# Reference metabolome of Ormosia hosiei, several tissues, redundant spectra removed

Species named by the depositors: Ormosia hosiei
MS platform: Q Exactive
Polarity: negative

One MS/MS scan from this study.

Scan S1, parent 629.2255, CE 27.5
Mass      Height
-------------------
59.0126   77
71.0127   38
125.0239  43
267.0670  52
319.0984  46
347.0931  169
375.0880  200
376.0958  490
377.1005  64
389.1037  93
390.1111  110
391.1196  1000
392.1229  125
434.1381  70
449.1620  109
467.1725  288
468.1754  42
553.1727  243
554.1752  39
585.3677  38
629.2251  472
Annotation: Neutral losses: C6H10O5 to 467.1725, C6H12O6 to 449.1620. Formula candidates: C33H33N4O9- (89% of fragment height).
